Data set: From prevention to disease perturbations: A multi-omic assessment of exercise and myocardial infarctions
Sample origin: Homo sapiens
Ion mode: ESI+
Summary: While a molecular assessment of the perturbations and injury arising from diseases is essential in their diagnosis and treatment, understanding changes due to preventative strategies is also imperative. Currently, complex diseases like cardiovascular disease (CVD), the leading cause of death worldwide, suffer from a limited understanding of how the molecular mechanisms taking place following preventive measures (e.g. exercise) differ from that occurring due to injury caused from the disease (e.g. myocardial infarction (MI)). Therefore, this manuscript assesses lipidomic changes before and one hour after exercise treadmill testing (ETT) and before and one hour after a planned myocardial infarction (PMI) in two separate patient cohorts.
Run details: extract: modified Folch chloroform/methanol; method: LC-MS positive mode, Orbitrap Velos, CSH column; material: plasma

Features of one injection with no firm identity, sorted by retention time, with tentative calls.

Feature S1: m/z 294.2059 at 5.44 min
99.9334 → 4 | 100.1345 → 3 | 121.0643 → 5 C8H9O+ | 161.0954 → 12 C11H13O+ | 203.1065 → 42 | 221.1172 → 100 C13H17O3+ (C4H11N lost) | 235.8941 → 6 | 238.1434 → 44 C13H20NO3+ (C4H8 lost)
-> Ion formula probably C17H28NO3+.

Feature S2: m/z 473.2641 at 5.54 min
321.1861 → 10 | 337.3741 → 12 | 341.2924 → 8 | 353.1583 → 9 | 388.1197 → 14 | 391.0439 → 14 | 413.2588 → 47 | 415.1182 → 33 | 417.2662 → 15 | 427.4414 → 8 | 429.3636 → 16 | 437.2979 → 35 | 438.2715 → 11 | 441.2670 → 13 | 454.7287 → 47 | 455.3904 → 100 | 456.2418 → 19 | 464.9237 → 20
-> Ion formula probably C26H37N2O6+. A better scan would help confirm this. Much of the strong signal is not assigned to this ion.

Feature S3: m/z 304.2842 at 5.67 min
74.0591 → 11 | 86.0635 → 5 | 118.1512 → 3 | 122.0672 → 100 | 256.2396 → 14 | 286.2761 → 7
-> Ion formula probably C17H38NO3+. A better scan would help confirm this. Much of the strong signal is not assigned to this ion.

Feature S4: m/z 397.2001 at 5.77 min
95.0489 → 10 C6H7O+ | 101.0232 → 20 C4H5O3+ | 107.0854 → 17 C8H11+ | 111.0440 → 8 C6H7O2+ | 113.0596 → 4 C6H9O2+ | 119.0855 → 100 C9H11+ | 129.0547 → 9 C6H9O3+ | 133.0648 → 40 C9H9O+ | 133.1011 → 5 C10H13+ | 135.0804 → 86 C9H11O+ | 145.1012 → 7 C11H13+ | 149.0961 → 11 C10H13O+ | 157.1012 → 6 C12H13+ | 161.0962 → 7 C11H13O+ | 171.1169 → 7 C13H15+ | 199.1118 → 10 C14H15O+ | 207.1017 → 62 C12H15O3+ | 263.1279 → 11 C15H19O4+
-> Ion formula probably C24H29O5+.
Structure candidates for C24H30O6 [M+H-H2O]+, most likely first: Dimethyldibenzylidene sorbitol, Cc1ccc(C2OC3COC(c4ccc(C)c(C)c4)OC3C(C(O)CO)O2)cc1C (0.10); Cc1cc(C)cc(C2OC3COC(c4cc(C)cc(C)c4)OC3C(C(O)CO)O2)c1 (0.03); something else (0.87)

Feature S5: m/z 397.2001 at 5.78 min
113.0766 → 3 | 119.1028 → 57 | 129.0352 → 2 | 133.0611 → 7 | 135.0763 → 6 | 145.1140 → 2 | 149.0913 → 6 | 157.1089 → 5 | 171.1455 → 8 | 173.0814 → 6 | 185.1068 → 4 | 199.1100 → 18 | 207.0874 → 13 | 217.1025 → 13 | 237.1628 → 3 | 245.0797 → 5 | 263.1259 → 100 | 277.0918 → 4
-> The ion is C24H29O5+. A better scan would help confirm this.

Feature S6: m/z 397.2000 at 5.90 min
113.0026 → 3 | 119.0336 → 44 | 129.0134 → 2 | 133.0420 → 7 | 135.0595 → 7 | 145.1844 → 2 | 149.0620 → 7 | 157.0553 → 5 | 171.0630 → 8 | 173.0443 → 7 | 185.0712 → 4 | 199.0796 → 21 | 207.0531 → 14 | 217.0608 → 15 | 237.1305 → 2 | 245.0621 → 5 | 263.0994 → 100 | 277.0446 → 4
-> Ion formula probably C24H29O5+. A better scan would help confirm this. Much of the strong signal is not assigned to this ion.

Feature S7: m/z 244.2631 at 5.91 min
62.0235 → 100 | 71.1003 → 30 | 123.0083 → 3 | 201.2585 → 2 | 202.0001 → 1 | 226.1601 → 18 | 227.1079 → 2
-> Ion formula probably C15H34NO+. Much of the strong signal is not assigned to this ion.

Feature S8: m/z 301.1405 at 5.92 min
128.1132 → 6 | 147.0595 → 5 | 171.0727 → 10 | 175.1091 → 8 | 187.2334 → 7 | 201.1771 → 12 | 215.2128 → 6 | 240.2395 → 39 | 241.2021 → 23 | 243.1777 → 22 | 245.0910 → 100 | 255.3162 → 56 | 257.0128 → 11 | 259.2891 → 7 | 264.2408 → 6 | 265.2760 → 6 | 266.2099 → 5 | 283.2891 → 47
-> Ion formula probably C16H22NaO4+. A better scan would help confirm this.

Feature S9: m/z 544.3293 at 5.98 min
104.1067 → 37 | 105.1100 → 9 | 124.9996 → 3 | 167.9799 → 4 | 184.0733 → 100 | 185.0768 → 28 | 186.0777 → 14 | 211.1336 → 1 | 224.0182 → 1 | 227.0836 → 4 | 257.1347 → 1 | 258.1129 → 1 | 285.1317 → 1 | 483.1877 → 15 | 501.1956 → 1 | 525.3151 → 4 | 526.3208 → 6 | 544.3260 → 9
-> Likely the lipid LPC 20:5 (C28H48NO7P, [M+H]+). What was isolated is the M+2 isotope of that ion.

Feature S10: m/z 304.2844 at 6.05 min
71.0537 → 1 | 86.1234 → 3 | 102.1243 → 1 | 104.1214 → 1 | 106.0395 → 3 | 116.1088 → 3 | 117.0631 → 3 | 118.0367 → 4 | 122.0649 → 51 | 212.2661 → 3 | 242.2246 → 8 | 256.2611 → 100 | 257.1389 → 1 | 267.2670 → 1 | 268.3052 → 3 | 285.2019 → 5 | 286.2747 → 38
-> Ion formula probably C17H38NO3+. A better scan would help confirm this.

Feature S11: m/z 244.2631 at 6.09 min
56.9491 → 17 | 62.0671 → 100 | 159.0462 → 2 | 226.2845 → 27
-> Ion formula probably C15H34NO+. Much of the strong signal is not assigned to this ion.

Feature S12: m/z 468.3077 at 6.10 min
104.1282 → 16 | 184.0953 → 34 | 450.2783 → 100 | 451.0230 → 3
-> Ion formula probably C22H47NO7P+.

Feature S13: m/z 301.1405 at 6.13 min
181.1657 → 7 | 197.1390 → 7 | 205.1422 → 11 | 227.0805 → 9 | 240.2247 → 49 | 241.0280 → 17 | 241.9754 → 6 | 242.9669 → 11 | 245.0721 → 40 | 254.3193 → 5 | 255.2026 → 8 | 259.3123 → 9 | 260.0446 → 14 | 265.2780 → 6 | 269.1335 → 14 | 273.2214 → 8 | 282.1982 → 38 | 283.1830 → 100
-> Ion formula probably C16H22NaO4+.

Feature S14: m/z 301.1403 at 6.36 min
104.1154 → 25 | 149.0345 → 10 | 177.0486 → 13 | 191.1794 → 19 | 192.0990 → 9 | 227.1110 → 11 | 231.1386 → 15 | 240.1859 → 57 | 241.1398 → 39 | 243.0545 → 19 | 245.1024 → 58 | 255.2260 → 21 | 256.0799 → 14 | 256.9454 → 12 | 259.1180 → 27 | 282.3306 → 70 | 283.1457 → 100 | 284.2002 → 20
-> Ion formula probably C16H22NaO4+. This ion alone may not settle the call.

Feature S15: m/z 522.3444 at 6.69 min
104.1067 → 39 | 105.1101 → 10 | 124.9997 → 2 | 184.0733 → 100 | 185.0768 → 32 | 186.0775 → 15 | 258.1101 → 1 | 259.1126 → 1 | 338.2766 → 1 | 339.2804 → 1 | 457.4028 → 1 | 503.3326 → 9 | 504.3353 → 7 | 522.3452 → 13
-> Tentatively the lipid LPC 18:2 (C26H50NO7P, [M+H]+). What was isolated is the M+2 isotope of that ion.

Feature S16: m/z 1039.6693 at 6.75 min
104.1069 → 57 C5H14NO+ | 105.1102 → 3 | 125.0000 → 4 | 184.0736 → 100 C5H15NO4P+ | 185.0771 → 5 | 258.1107 → 4 | 337.2746 → 3 | 502.3306 → 18 | 503.3340 → 5 | 520.3409 → 80 | 521.3437 → 22 | 522.3459 → 3 | 534.3570 → 1
-> Ion formula probably C52H101N2O14P2+. Class: Glycerophospholipids.

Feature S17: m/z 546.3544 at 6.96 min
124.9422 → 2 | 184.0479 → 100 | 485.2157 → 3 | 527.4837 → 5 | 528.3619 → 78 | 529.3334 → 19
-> Ion formula probably C28H53NO7P+. A better scan would help confirm this.

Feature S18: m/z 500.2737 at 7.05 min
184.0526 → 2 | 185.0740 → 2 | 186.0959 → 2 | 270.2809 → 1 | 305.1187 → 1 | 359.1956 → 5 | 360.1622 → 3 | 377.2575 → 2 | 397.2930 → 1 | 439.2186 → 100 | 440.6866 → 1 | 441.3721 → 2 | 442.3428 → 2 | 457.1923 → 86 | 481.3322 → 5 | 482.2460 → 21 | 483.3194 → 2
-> The ion is C23H44NNaO7P+. A better scan would help confirm this.

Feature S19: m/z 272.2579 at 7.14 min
90.0546 → 2 | 244.2633 → 79 C15H34NO+ (CO lost) | 254.2477 → 32 C16H32NO+ (H2O lost) | 272.2585 → 100 C16H34NO2+ precursor
-> C16H34NO2+; most likely C16H33NO2 as [M+H]+. No structure assigned.

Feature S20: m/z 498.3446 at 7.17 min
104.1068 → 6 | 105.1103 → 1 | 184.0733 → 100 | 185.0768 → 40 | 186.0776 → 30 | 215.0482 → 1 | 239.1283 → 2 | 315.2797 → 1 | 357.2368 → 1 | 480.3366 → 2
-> Ion formula probably C24H51NO7P+. What was isolated is the M+2 isotope of that ion.

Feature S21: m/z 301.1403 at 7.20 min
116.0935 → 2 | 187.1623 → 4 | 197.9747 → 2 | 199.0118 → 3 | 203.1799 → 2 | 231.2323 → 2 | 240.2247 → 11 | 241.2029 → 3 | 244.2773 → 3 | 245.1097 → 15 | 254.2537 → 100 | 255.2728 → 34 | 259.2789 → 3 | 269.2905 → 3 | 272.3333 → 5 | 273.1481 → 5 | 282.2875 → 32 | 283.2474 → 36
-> Ion formula probably C16H22NaO4+. A better scan would help confirm this.

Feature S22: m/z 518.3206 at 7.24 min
104.1068 → 8 C5H14NO+ | 146.9817 → 95 C2H5NaO4P+ | 184.0732 → 1 | 239.2374 → 1 | 257.2476 → 2 | 313.2737 → 68 C19H37O3+ | 335.2556 → 3 | 459.2482 → 100 C21H41NaO7P+ (C3H9N lost) | 518.3217 → 20 C24H50NNaO7P+ precursor
-> Tentatively the lipid LPC 16:0 (C24H50NO7P, [M+Na]+).

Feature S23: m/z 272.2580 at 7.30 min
226.2532 → 4 | 244.2634 → 100 C15H34NO+ (CO lost) | 254.2478 → 39 C16H32NO+ (H2O lost) | 272.2589 → 100 C16H34NO2+ precursor
-> C16H34NO2+; most likely C16H33NO2 as [M+H]+. No structure assigned.

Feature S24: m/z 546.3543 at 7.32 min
184.0297 → 27 | 485.2722 → 4 | 486.2691 → 30 | 487.2551 → 11 | 527.2462 → 3 | 528.3433 → 100 C28H51NO6P+ (H2O lost) | 529.3516 → 17 C28H52NO6P+•
-> Tentatively the lipid LPC 20:3 (C28H52NO7P, [M+H]+). A better scan would help confirm this.

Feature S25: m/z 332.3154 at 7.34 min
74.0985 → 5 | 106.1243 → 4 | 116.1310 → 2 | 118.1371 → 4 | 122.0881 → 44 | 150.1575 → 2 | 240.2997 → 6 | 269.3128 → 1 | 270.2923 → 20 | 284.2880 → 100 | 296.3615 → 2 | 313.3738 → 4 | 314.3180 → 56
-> Ion formula probably C19H42NO3+. A better scan would help confirm this.
